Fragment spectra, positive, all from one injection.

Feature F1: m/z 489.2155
147.020[13%] <C5H8O3P+>
321.029[42%] <C11H15O7P2+ (loss of C12H24)>
377.093[100%] <C15H23O7P2+ (loss of C8H16)>
433.155[54%] <C19H31O7P2+ (loss of C4H8)>
489.218[74%] <C23H39O7P2+ (precursor)>
Which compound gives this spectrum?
Ion formula probably C23H39O7P2+. Another ion of the same compound would help confirm this. Elutes at 2.1 min.

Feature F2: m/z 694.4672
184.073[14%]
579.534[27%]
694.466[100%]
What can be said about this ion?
Ion formula probably C35H69NO10P+. This scan alone may not settle the call. Elutes at 2.1 min.

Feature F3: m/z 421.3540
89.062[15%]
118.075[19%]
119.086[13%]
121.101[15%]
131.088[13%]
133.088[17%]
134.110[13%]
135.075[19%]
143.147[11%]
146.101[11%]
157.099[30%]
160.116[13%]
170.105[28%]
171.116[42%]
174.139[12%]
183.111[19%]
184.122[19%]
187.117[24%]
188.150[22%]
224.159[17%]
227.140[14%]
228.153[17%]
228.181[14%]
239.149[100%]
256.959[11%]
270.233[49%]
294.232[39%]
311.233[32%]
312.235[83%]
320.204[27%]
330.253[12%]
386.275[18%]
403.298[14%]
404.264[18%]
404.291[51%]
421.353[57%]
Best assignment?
Ion formula probably C23H49O6+. This scan alone may not settle the call. Elutes at 2.1 min.

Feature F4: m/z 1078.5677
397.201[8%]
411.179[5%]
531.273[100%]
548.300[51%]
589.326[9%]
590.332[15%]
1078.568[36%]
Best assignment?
Ion formula probably C66H80NO12+. Another ion of the same compound would help confirm this. Much of the strong signal is not assigned to this ion. Elutes at 2.2 min.

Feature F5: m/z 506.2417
147.020[8%] <C5H8O3P+>
321.029[34%] <C11H15O7P2+ (loss of C12H27N)>
335.177[5%] <C19H28O3P+ (loss of C4H14NO4P)>
377.091[100%] <C15H23O7P2+ (loss of C8H19N)>
433.153[76%] <C19H31O7P2+ (loss of C4H11N)>
489.216[96%] <C23H39O7P2+ (loss of NH3)>
506.243[30%] <C23H42NO7P2+ (precursor)>
Best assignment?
C23H42NO7P2+; most likely C23H38O7P2 as [M+NH4]+. No structure assigned. Elutes at 2.1 min.
Chance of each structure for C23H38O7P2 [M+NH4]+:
- CC(C)(C)c1cc(C(C)(C)C)c(OP2OCC3(CO2)COP(=O)(O)OC3)c(C(C)(C)C)c1 (in silico), p=18%
- none of these, p=82%

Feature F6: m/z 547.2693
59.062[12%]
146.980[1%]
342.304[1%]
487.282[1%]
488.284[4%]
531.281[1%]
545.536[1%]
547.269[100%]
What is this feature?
Ion formula probably C25H45N2O7P2+. Another ion of the same compound would help confirm this. Elutes at 2.1 min.

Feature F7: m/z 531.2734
119.086[63%] <C9H11+>
133.065[14%] <C9H9O+>
235.147[4%] <C18H19+>
243.102[3%] <C15H15O3+>
263.127[8%] <C15H19O4+>
307.116[7%] <C16H19O6+>
397.201[13%] <C24H29O5+ (loss of C9H10O)>
411.179[10%] <C24H27O6+ (loss of C9H12)>
531.274[100%] <C33H39O6+ (precursor)>
Annotation?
Ion formula probably C33H39O6+. Another ion of the same compound would help confirm this. Elutes at 2.2 min.

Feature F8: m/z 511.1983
104.107[2%]
184.072[11%] <C9H12O4+•>
185.077[3%]
455.136[40%] <C19H30NaO7P2+ (loss of C4H8)>
493.346[5%]
511.199[100%] <C23H38NaO7P2+ (precursor)>
Best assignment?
C23H38NaO7P2+; most likely C23H38O7P2 as [M+Na]+. No structure assigned. Another ion of the same compound would help confirm this. Elutes at 2.1 min.

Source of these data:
Organism or sample type: Mus musculus
Study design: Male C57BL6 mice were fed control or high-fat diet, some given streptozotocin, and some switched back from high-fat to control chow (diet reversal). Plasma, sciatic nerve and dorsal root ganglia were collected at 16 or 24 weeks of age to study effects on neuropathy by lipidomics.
Sample metadata: treatment: high-fat diet plus streptozotocin; material: plasma; time: 16 weeks of age; strain: C57BL/6
Study: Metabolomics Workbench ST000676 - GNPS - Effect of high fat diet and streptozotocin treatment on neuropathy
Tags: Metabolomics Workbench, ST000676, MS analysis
